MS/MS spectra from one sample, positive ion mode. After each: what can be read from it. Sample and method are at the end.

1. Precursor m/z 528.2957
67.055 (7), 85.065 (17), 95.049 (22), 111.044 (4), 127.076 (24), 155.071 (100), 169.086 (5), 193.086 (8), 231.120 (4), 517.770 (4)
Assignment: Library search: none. Formula candidates: C30H42NO7+, score 0.80. Under C30H42NO7+: fragment formulas: 193.086 C11H13O3+, 169.086 C9H13O3+, 155.071 C8H11O3+, 127.076 C7H11O2+, 111.044 C6H7O2+, 95.049 C6H7O+, 85.065 C5H9O+, 67.055 C5H7+. Retention time: 362 s.

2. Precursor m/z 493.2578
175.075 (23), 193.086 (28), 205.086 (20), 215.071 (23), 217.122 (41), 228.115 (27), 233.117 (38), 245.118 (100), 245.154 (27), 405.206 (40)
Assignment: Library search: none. Formula candidates: C30H37O6+, score 0.72; C23H42O9P+, score 0.15. Under C30H37O6+: fragment formulas: 405.206 C26H29O4+, 245.154 C16H21O2+, 245.118 C15H17O3+, 233.117 C14H17O3+, 217.122 C14H17O2+, 215.071 C13H11O3+, 205.086 C12H13O3+, 193.086 C11H13O3+, 175.075 C11H11O2+. Retention time: 362 s.

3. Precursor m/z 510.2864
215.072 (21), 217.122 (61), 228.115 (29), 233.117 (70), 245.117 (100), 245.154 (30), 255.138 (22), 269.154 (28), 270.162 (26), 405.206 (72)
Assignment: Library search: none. Formula candidates: C30H40NO6+, score 0.74. Under C30H40NO6+: fragments: 405.206 C26H29O4+, 269.154 C18H21O2+, 255.138 C17H19O2+, 245.154 C16H21O2+, 245.117 C15H17O3+, 233.117 C14H17O3+, 217.122 C14H17O2+, 215.072 C13H11O3+. Retention time: 363 s.

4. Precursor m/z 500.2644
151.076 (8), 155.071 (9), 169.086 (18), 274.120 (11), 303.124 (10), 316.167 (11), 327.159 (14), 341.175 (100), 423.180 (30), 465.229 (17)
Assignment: Likely formula C28H34O7 ([M+NH4]+, ion C28H38NO7+). Retention time: 363 s.
Assigned peaks: 465.229 = C28H33O6+ loss of H2O + NH3; 423.180 = C25H27O6+ loss of C3H11NO; 341.175 = C21H25O4+ loss of C7H13NO3; 327.159 = C20H23O4+ loss of C8H15NO3; 316.167 = C19H24O4+•; 303.124 = C17H19O5+ loss of C11H19NO2; 274.120 = C16H18O4+•; 169.086 = C9H13O3+; 155.071 = C8H11O3+; 151.076 = C9H11O2+

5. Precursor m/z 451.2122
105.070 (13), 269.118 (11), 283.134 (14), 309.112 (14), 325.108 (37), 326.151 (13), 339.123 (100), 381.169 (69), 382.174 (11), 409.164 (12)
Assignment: Ion formula probably C27H31O6+. Retention time: 363 s.
Assigned peaks: 409.164 = C24H25O6+ loss of C3H6; 381.169 = C23H25O5+ loss of C4H6O; 339.123 = C20H19O5+ loss of C7H12O; 326.151 = C20H22O4+•; 325.108 = C19H17O5+ loss of C8H14O; 309.112 = C19H17O4+ loss of C8H14O2; 283.134 = C18H19O3+ loss of C9H12O3; 269.118 = C17H17O3+ loss of C10H14O3; 105.070 = C8H9+

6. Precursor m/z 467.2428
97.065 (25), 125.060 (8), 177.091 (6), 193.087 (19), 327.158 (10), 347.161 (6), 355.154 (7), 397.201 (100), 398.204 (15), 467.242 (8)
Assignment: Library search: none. Formula candidates: C28H35O6+, score 0.87. Under C28H35O6+: peaks explained: 397.201 C24H29O5+, 355.154 C21H23O5+, 327.158 C20H23O4+, 193.087 C11H13O3+, 177.091 C11H13O2+, 125.060 C7H9O2+, 97.065 C6H9O+. Retention time: 363 s.

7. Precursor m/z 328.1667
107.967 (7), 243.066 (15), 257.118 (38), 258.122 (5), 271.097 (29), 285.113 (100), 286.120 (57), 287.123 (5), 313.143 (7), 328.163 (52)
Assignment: Reads as metal adduct ion. Retention time: 364 s.

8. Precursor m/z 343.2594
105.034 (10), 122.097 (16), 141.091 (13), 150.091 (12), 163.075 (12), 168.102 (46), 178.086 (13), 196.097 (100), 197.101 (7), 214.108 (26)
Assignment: Likely formula C18H31NO4 ([M+NH4]+, ion C18H35N2O4+). Retention time: 365 s.
Assigned peaks: 214.108 = C10H16NO4+ loss of C8H19N; 178.086 = C10H12NO2+ loss of C8H23NO2; 168.102 = C9H14NO2+ loss of C9H21NO2; 163.075 = C10H11O2+ loss of C8H24N2O2; 150.091 = C9H12NO+ loss of C9H23NO3; 141.091 = C8H13O2+; 122.097 = C8H12N+; 105.034 = C7H5O+

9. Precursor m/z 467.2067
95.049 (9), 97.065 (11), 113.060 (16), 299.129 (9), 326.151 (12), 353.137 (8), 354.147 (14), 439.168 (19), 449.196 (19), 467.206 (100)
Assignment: Ion formula probably C27H31O7+. Retention time: 365 s.
Assigned peaks: 467.206 = C27H31O7+ (precursor); 449.196 = C27H29O6+ loss of H2O; 354.147 = C21H22O5+•; 326.151 = C20H22O4+•; 299.129 = C18H19O4+ loss of C9H12O3; 113.060 = C6H9O2+; 97.065 = C6H9O+; 95.049 = C6H7O+

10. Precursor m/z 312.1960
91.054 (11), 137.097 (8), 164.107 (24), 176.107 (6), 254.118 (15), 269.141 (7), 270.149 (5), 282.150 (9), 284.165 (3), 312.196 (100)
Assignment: Tentatively CC1=CC(=O)C(C(C)C)=CC1=Nc1cc(C(C)C)c(O)cc1C or a related isomer (C20H25NO2, [M+H]+). Retention time: 366 s.
Candidates for C20H25NO2 [M+H]+, with the chance of each: 0.42 CC1=CC(=O)C(C(C)C)=CC1=Nc1cc(C(C)C)c(O)cc1C; 0.05 CC1=C(C)C(=Nc2c(C)c(C)c(O)c(C)c2C)C(C)=C(C)C1=O; 0.53 something else
Assigned peaks: 312.196 = C20H26NO2+ (precursor); 284.165 = C18H22NO2+ loss of C2H4; 282.150 = C18H20NO2+ loss of C2H6; 270.149 = C17H20NO2+ loss of C3H6; 269.141 = C17H19NO2+•; 254.118 = C16H16NO2+ loss of C4H10; 176.107 = C11H14NO+ loss of C9H12O; 164.107 = C10H14NO+ loss of C10H12O; 137.097 = C9H13O+ loss of C11H13NO; 91.054 = C7H7+

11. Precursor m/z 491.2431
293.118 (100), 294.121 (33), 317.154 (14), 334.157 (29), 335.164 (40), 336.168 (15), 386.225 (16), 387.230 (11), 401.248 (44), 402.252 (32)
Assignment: Ion formula probably C30H35O6+. Retention time: 367 s.
Assigned peaks: 401.248 = C28H33O2+ loss of C2H2O4; 386.225 = C27H30O2+•; 335.164 = C22H23O3+ loss of C8H12O3; 334.157 = C22H22O3+•; 317.154 = C22H21O2+ loss of C8H14O4; 293.118 = C19H17O3+ loss of C11H18O3

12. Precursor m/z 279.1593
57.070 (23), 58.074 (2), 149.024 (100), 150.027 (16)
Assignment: Tentatively Dibutyl phthalate, CCCCOC(=O)c1ccccc1C(=O)OCCCC or a related isomer (C16H22O4, [M+H]+). Likely class: Benzene and substituted derivatives. Retention time: 367 s.
Candidates for C16H22O4 [M+H]+, with the chance of each: 0.55 Dibutyl phthalate, CCCCOC(=O)c1ccccc1C(=O)OCCCC; 0.11 Diisobutyl phthalate, CC(C)COC(=O)c1ccccc1C(=O)OCC(C)C; 0.34 something else
Assigned peaks: 149.024 = C8H5O3+ loss of C8H18O; 57.070 = C4H9+

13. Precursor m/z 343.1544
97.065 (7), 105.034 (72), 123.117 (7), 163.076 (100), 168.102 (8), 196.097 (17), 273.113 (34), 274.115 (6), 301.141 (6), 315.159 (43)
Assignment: [M+H]+ of C20H22O5; probably Di(propylene glycol) dibenzoate, CC(COCC(C)OC(=O)c1ccccc1)OC(=O)c1ccccc1 or a near isomer. Retention time: 368 s.
Candidates for C20H22O5 [M+H]+, with the chance of each: 0.27 Di(propylene glycol) dibenzoate, CC(COCC(C)OC(=O)c1ccccc1)OC(=O)c1ccccc1; 0.13 2-(2-benzoyloxypropoxy)propyl benzoate, CC(COC(=O)c1ccccc1)OCC(C)OC(=O)c1ccccc1; 0.06 3-(3-benzoyloxypropoxy)propyl benzoate, O=C(OCCCOCCCOC(=O)c1ccccc1)c1ccccc1; 0.54 something else
Assigned peaks: 315.159 = C19H23O4+ loss of CO; 273.113 = C16H17O4+ loss of C4H6O; 163.076 = C10H11O2+ loss of C10H12O3; 123.117 = C9H15+; 105.034 = C7H5O+; 97.065 = C6H9O+

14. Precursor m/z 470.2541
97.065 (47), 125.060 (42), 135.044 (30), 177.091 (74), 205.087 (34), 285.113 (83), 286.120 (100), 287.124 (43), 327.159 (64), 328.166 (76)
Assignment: Likely formula C27H32O6 ([M+NH4]+, ion C27H36NO6+). Retention time: 369 s.
Assigned peaks: 327.159 = C20H23O4+ loss of C7H13NO2; 286.120 = C17H18O4+•; 285.113 = C17H17O4+ loss of C10H19NO2; 205.087 = C12H13O3+; 177.091 = C11H13O2+; 135.044 = C8H7O2+; 125.060 = C7H9O2+; 97.065 = C6H9O+

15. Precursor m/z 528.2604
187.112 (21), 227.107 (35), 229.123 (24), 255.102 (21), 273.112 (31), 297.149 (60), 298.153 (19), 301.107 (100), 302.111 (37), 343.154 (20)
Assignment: Likely formula C29H34O8 ([M+NH4]+, ion C29H38NO8+). This scan alone may not settle the call. Retention time: 370 s.
Assigned peaks: 343.154 = C20H23O5+ loss of C9H15NO3; 301.107 = C17H17O5+; 297.149 = C19H21O3+; 273.112 = C16H17O4+; 255.102 = C16H15O3+; 229.123 = C15H17O2+; 227.107 = C15H15O2+; 187.112 = C13H15O+

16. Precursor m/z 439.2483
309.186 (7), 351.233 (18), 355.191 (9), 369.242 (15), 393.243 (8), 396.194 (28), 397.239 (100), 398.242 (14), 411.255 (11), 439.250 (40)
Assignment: Likely formula C27H34O5 ([M+H]+, ion C27H35O5+). Retention time: 370 s.
Assigned peaks: 439.250 = C27H35O5+ (precursor); 411.255 = C26H35O4+ loss of CO; 397.239 = C25H33O4+ loss of C2H2O; 396.194 = C24H28O5+•; 393.243 = C26H33O3+ loss of CH2O2; 369.242 = C24H33O3+ loss of C3H2O2; 355.191 = C22H27O4+ loss of C5H8O; 351.233 = C24H31O2+ loss of C3H4O3; 309.186 = C21H25O2+ loss of C6H10O3

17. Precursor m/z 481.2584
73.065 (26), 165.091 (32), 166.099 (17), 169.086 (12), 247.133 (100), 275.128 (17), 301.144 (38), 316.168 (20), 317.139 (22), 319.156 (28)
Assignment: Ion formula probably C29H37O6+. Retention time: 373 s.
Assigned peaks: 319.156 = C18H23O5+ loss of C11H14O; 317.139 = C18H21O5+ loss of C11H16O; 316.168 = C19H24O4+•; 301.144 = C18H21O4+ loss of C11H16O2; 275.128 = C16H19O4+; 247.133 = C15H19O3+; 169.086 = C9H13O3+; 166.099 = C10H14O2+•; 165.091 = C10H13O2+; 73.065 = C4H9O+

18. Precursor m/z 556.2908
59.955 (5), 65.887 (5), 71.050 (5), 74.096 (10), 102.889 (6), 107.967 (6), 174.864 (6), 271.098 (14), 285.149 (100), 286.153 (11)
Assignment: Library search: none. No confident formula. Fragments with one fitting formula: 74.096 C4H12N+, 71.050 C4H7O+. Retention time: 374 s.

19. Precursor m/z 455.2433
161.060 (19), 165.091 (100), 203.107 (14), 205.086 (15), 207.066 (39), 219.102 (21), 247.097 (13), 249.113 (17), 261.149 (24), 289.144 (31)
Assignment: Ion formula probably C27H35O6+. Retention time: 375 s.
Assigned peaks: 289.144 = C17H21O4+ loss of C10H14O2; 261.149 = C16H21O3+ loss of C11H14O3; 249.113 = C14H17O4+; 247.097 = C14H15O4+; 219.102 = C13H15O3+; 207.066 = C11H11O4+; 205.086 = C12H13O3+; 203.107 = C13H15O2+; 165.091 = C10H13O2+; 161.060 = C10H9O2+

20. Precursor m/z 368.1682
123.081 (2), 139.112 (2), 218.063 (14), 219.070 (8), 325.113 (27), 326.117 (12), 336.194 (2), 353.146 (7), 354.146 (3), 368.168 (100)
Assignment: Likely formula C22H25NO2S ([M+H]+, ion C22H26NO2S+). This scan alone may not settle the call. Retention time: 376 s.
Assigned peaks: 368.168 = C22H26NO2S+ (precursor); 353.146 = C21H23NO2S+•; 325.113 = C19H19NO2S+•; 218.063 = C12H12NOS+ loss of C10H14O; 139.112 = C9H15O+

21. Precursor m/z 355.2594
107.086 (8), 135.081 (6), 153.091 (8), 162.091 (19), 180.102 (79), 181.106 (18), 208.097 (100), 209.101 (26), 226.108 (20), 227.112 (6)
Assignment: Likely formula C19H31NO4 ([M+NH4]+, ion C19H35N2O4+). Much of the strong signal is not assigned to this ion. Retention time: 376 s.

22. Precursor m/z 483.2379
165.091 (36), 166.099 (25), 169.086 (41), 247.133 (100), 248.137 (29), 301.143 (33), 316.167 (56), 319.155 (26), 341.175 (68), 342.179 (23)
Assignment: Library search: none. No confident formula. Retention time: 377 s.

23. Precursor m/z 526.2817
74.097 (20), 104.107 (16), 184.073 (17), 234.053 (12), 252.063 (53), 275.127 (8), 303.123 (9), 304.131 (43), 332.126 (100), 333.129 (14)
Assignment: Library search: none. No confident formula. Fragments with one fitting formula: 104.107 C5H14NO+, 74.097 C4H12N+. Possible markers: 104.107 (choline). Retention time: 379 s.

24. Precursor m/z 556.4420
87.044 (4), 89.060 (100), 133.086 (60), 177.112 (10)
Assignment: [M+NH4]+ of C28H58O9; probably Octaethylene glycol monododecyl ether, CCCCCCCCCCCCOCCOCCOCCOCCOCCOCCOCCOCCO or a near isomer. Likely class: Organooxygen compounds. Retention time: 380 s.
Candidates for C28H58O9 [M+NH4]+, with the chance of each: 0.73 Octaethylene glycol monododecyl ether, CCCCCCCCCCCCOCCOCCOCCOCCOCCOCCOCCOCCO; 0.27 something else
Assigned peaks: 177.112 = C8H17O4+; 133.086 = C6H13O3+; 89.060 = C4H9O2+; 87.044 = C4H7O2+

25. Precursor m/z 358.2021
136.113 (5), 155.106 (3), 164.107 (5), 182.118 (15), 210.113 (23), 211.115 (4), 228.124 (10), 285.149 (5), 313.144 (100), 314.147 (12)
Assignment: Ion formula probably C21H28NO4+. Retention time: 380 s.
Assigned peaks: 313.144 = C19H21O4+ loss of C2H7N; 285.149 = C18H21O3+ loss of C3H7NO; 228.124 = C11H18NO4+ loss of C10H10; 210.113 = C11H16NO3+ loss of C10H12O; 182.118 = C10H16NO2+ loss of C11H12O2; 164.107 = C10H14NO+ loss of C11H14O3; 136.113 = C9H14N+

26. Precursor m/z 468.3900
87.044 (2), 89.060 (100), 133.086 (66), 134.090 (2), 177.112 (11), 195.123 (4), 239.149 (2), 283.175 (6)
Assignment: Likely formula C24H50O7 ([M+NH4]+, ion C24H54NO7+). Likely class: Organooxygen compounds. Retention time: 382 s.
Candidates for C24H50O7 [M+NH4]+, with the chance of each: 0.15 Hexaethylene glycol monododecyl ether, CCCCCCCCCCCCOCCOCCOCCOCCOCCOCCO; 0.05 CCCCCCCCCCC(C)OCCOCCOCCOCCOCCOCCO (in silico); 0.04 CCCCCCCC(CCCC)OCCOCCOCCOCCOCCOCCO; 0.76 something else
Assigned peaks: 283.175 = C12H27O7+ loss of C12H27N; 195.123 = C8H19O5+

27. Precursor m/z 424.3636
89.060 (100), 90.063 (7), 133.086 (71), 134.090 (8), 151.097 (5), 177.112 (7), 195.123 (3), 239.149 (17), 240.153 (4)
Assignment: [M+NH4]+ of C22H46O6; probably Laureth-5, CCCCCCCCCCCCOCCOCCOCCOCCOCCO or a near isomer. Likely class: Organooxygen compounds. Retention time: 383 s.
Candidates for C22H46O6 [M+NH4]+, with the chance of each: 0.49 Laureth-5, CCCCCCCCCCCCOCCOCCOCCOCCOCCO; 0.17 CCCCCCCCCCC(C)OCCOCCOCCOCCOCCO; 0.09 CCCCCCCCCC(CC)OCCOCCOCCOCCOCCO; 0.04 CCCCCCCC(CCCC)OCCOCCOCCOCCOCCO; 0.21 something else
Assigned peaks: 239.149 = C10H23O6+ loss of C12H27N; 151.097 = C6H15O4+

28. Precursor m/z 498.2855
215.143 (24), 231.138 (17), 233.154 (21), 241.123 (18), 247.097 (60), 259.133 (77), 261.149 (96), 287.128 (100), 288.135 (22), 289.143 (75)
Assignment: Ion formula probably C29H40NO6+. Retention time: 384 s.
Assigned peaks: 289.143 = C17H21O4+; 288.135 = C17H20O4+•; 287.128 = C17H19O4+; 261.149 = C16H21O3+; 259.133 = C16H19O3+; 247.097 = C14H15O4+; 241.123 = C16H17O2+; 233.154 = C15H21O2+; 231.138 = C15H19O2+; 215.143 = C15H19O+

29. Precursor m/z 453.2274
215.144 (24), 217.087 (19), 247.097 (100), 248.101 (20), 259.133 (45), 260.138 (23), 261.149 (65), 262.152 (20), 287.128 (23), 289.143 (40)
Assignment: Ion formula probably C27H33O6+. Retention time: 384 s.
Assigned peaks: 289.143 = C17H21O4+ loss of C10H12O2; 287.128 = C17H19O4+ loss of C10H14O2; 261.149 = C16H21O3+ loss of C11H12O3; 259.133 = C16H19O3+ loss of C11H14O3; 247.097 = C14H15O4+; 217.087 = C13H13O3+; 215.144 = C15H19O+

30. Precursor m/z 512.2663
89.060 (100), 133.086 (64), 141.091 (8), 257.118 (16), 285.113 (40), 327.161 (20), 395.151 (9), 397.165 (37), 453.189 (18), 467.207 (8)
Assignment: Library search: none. Formula candidates: C29H38NO7+, score 0.58. Under C29H38NO7+: assigned ions: 467.207 C27H31O7+, 397.165 C23H25O6+, 395.151 C23H23O6+, 327.161 C20H23O4+, 285.113 C17H17O4+, 257.118 C16H17O3+, 141.091 C8H13O2+. Retention time: 384 s.

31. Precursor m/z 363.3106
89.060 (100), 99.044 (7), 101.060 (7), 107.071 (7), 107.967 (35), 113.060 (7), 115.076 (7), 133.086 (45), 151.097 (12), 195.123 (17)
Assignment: Tentatively 3,6,9,12-Tetraoxatetracosan-1-ol, CCCCCCCCCCCCOCCOCCOCCOCCO or a related isomer (C20H42O5, [M+H]+). Likely class: Organooxygen compounds. Retention time: 385 s.
Candidates for C20H42O5 [M+H]+, with the chance of each: 0.60 3,6,9,12-Tetraoxatetracosan-1-ol, CCCCCCCCCCCCOCCOCCOCCOCCO; 0.40 something else
Assigned peaks: 195.123 = C8H19O5+ loss of C12H24; 151.097 = C6H15O4+; 115.076 = C6H11O2+; 113.060 = C6H9O2+; 107.071 = C4H11O3+; 101.060 = C5H9O2+; 99.044 = C5H7O2+

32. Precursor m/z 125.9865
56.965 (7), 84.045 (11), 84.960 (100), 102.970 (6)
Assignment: Likely calcium adduct ion: CaC3H4NO2+. Retention time: 385 s.

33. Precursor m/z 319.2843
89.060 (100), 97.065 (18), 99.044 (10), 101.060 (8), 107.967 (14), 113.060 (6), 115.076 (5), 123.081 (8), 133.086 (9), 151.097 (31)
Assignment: Tentatively Triethylene Glycol Monododecyl Ether, CCCCCCCCCCCCOCCOCCOCCO or a related isomer (C18H38O4, [M+H]+). Likely class: Organooxygen compounds. Retention time: 385 s.
Candidates for C18H38O4 [M+H]+, with the chance of each: 0.51 Triethylene Glycol Monododecyl Ether, CCCCCCCCCCCCOCCOCCOCCO; 0.49 something else
Assigned peaks: 151.097 = C6H15O4+ loss of C12H24; 115.076 = C6H11O2+; 113.060 = C6H9O2+; 101.060 = C5H9O2+; 99.044 = C5H7O2+; 97.065 = C6H9O+

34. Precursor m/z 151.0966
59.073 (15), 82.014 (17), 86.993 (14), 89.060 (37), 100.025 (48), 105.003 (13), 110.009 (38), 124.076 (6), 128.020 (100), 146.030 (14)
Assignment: The ion is C6H15O4+. Possibly formed in the source. Much of the strong signal is not assigned to this ion. Retention time: 385 s.

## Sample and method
Source: Homo sapiens
MS platform: Q Exactive
Sample: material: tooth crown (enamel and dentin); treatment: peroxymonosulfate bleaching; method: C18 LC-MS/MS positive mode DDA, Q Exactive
Title: phase 3 300 human teeth samples
MassIVE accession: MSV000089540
